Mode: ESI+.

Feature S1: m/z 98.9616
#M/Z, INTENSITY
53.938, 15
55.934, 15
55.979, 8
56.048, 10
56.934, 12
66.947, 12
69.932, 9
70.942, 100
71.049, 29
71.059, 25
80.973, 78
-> Reads as inorganic or metal-containing ion.

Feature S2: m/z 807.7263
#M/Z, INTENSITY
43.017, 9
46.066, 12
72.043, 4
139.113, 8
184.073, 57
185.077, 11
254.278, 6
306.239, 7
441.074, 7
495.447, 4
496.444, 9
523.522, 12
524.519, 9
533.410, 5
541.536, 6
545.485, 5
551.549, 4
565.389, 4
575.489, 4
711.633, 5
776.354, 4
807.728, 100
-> Small ions: 46.066 C2H8N+, 43.017 C2H3O+.

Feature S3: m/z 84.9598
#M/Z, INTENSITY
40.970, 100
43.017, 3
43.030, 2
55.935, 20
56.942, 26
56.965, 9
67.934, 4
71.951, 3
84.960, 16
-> Reads as inorganic or metal-containing ion.

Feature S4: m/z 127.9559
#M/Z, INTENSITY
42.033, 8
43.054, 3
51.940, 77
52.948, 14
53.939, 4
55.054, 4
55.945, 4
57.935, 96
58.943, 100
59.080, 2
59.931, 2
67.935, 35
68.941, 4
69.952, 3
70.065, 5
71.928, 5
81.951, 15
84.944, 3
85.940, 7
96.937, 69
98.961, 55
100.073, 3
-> Reads as inorganic or metal-containing ion.

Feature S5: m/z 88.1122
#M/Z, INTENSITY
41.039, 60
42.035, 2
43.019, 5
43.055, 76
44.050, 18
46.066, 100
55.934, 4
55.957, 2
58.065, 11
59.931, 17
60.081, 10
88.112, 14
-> Likely formula C5H13N ([M+H]+, ion C5H14N+). Likely class: Organonitrogen compounds.
Possible structures for C5H13N [M+H]+ (probability): 0.16 N-ethylpropan-1-amine, CCCNCC; 0.08 N,N-dimethylpropan-1-amine, CCCN(C)C; 0.04 N-ethylpropan-2-amine, CCNC(C)C; 0.03 methanidyl-methyl-propan-2-ylazanium, [CH2-][NH+](C)C(C)C; 0.69 none of these
Peak formulas, by exact mass: m/z 41.039 C3H5+ (loss of C2H9N); m/z 43.055 C3H7+ (loss of C2H7N); m/z 44.050 C2H6N+ (loss of C3H8); m/z 46.066 C2H8N+ (loss of C3H6); m/z 58.065 C3H8N+ (loss of C2H6); m/z 60.081 C3H10N+ (loss of C2H4); m/z 88.112 C5H14N+ precursor

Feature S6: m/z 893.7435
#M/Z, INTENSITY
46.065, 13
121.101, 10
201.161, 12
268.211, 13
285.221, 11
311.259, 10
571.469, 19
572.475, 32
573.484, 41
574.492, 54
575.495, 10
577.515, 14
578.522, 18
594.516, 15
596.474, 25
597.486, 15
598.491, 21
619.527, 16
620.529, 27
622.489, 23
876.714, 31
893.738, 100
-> Composition C57H98NO6+; not identified further. The selected precursor is its M+1 isotope peak.

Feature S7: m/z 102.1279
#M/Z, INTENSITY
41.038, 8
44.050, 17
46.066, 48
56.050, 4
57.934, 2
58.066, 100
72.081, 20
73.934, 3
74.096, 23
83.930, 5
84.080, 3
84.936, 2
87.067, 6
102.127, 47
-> Likely Triethylamine, CCN(CC)CC (C6H15N, [M+H]+). Likely class: Organonitrogen compounds.
Possible structures for C6H15N [M+H]+ (probability): 0.80 Triethylamine, CCN(CC)CC; 0.20 none of these
Peak formulas, by exact mass: m/z 41.038 C3H5+ (loss of C3H11N); m/z 44.050 C2H6N+ (loss of C4H10); m/z 46.066 C2H8N+ (loss of C4H8); m/z 58.066 C3H8N+ (loss of C3H8); m/z 72.081 C4H10N+ (loss of C2H6); m/z 74.096 C4H12N+ (loss of C2H4); m/z 102.127 C6H16N+ precursor

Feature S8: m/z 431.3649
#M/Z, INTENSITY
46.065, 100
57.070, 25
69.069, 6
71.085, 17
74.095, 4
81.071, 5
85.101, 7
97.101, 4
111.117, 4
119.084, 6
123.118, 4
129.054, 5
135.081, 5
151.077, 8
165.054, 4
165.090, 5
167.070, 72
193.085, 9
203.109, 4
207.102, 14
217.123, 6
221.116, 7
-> Small ions: 167.070 C9H11O3+, 85.101 C6H13+, 71.085 C5H11+, 69.069 C5H9+, 57.070 C4H9+, 46.065 C2H8N+.

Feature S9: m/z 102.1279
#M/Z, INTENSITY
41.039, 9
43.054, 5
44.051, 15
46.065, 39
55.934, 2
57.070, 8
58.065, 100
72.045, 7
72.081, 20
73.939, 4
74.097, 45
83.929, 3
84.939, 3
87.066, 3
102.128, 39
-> Likely Triethylamine, CCN(CC)CC (C6H15N, [M+H]+). Likely class: Organonitrogen compounds.
Possible structures for C6H15N [M+H]+ (probability): 0.80 Triethylamine, CCN(CC)CC; 0.20 none of these
Peak formulas, by exact mass: m/z 41.039 C3H5+ (loss of C3H11N); m/z 43.054 C3H7+ (loss of C3H9N); m/z 46.065 C2H8N+ (loss of C4H8); m/z 57.070 C4H9+ (loss of C2H7N); m/z 58.065 C3H8N+ (loss of C3H8); m/z 72.081 C4H10N+ (loss of C2H6); m/z 74.097 C4H12N+ (loss of C2H4); m/z 102.128 C6H16N+ precursor

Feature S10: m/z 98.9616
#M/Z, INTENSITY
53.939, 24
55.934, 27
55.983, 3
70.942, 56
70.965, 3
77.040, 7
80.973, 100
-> Reads as inorganic or metal-containing ion.

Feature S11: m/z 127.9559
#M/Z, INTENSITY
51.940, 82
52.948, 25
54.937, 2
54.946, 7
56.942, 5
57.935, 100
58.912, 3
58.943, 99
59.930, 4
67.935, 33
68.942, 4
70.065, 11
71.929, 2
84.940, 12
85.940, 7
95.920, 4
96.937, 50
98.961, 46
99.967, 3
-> Reads as inorganic or metal-containing ion.

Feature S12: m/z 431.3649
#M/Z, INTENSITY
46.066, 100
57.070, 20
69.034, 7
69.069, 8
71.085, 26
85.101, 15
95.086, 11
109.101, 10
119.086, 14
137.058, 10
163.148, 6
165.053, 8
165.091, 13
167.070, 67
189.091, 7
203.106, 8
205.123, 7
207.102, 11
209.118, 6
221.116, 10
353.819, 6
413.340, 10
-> Small ions: 163.148 C12H19+, 109.101 C8H13+, 95.086 C7H11+, 85.101 C6H13+, 71.085 C5H11+, 69.069 C5H9+, 57.070 C4H9+, 46.066 C2H8N+.

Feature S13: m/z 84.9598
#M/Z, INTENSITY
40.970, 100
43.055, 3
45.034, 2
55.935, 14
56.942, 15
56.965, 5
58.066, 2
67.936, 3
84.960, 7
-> Reads as inorganic or metal-containing ion.

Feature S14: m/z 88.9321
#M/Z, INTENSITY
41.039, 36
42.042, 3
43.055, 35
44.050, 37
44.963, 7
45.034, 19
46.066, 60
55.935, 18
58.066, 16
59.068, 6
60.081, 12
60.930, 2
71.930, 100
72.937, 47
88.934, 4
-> Reads as iron adduct ion (FeHO2+).

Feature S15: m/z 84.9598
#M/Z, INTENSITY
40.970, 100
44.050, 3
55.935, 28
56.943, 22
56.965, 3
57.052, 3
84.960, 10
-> Reads as inorganic or metal-containing ion.

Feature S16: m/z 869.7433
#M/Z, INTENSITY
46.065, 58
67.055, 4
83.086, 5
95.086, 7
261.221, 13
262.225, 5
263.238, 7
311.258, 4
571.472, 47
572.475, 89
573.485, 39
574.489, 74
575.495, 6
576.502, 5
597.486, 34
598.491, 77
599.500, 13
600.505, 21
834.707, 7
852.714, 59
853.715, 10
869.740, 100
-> Losses from the precursor: NH3 to 852.714. Small ions: 83.086 C6H11+, 46.065 C2H8N+.

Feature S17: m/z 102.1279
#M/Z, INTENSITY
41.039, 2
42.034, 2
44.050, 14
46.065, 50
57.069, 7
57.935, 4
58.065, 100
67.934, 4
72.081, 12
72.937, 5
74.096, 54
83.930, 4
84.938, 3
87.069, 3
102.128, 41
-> Likely Triethylamine, CCN(CC)CC (C6H15N, [M+H]+).
Possible structures for C6H15N [M+H]+ (probability): 0.80 Triethylamine, CCN(CC)CC; 0.20 none of these
Peak formulas, by exact mass: m/z 44.050 C2H6N+ (loss of C4H10); m/z 46.065 C2H8N+ (loss of C4H8); m/z 57.069 C4H9+ (loss of C2H7N); m/z 58.065 C3H8N+ (loss of C3H8); m/z 72.081 C4H10N+ (loss of C2H6); m/z 74.096 C4H12N+ (loss of C2H4); m/z 102.128 C6H16N+ precursor

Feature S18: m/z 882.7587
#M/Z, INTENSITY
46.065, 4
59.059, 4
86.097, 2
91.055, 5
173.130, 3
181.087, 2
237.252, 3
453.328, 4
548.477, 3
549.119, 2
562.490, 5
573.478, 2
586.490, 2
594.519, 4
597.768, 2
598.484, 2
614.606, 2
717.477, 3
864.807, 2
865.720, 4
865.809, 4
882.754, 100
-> Small ions: 91.055 C7H7+, 46.065 C2H8N+. Often a marker: 91.055 (benzyl or tropylium); isomers are possible.

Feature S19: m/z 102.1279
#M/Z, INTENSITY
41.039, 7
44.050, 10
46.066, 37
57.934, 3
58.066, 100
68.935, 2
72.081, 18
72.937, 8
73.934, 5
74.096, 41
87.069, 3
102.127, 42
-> Likely Triethylamine, CCN(CC)CC (C6H15N, [M+H]+). Likely class: Organonitrogen compounds.
Possible structures for C6H15N [M+H]+ (probability): 0.80 Triethylamine, CCN(CC)CC; 0.20 none of these
Peak formulas, by exact mass: m/z 41.039 C3H5+ (loss of C3H11N); m/z 44.050 C2H6N+ (loss of C4H10); m/z 46.066 C2H8N+ (loss of C4H8); m/z 58.066 C3H8N+ (loss of C3H8); m/z 72.081 C4H10N+ (loss of C2H6); m/z 74.096 C4H12N+ (loss of C2H4); m/z 102.127 C6H16N+ precursor

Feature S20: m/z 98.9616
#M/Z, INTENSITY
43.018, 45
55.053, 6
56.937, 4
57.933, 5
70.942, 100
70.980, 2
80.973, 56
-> Reads as inorganic or metal-containing ion.

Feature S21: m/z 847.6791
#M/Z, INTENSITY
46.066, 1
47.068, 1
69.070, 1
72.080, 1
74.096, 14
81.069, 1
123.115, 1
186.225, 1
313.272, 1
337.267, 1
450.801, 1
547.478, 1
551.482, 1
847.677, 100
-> Small ions: 74.096 C4H12N+, 69.070 C5H9+, 46.066 C2H8N+.

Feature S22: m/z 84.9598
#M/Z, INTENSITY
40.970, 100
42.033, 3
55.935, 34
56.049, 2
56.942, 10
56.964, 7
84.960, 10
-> Reads as inorganic or metal-containing ion.

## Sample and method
Species: Homo sapiens
Instrument: 6545 Q-TOF LC/MS
Dose: 50 uL injection
Title: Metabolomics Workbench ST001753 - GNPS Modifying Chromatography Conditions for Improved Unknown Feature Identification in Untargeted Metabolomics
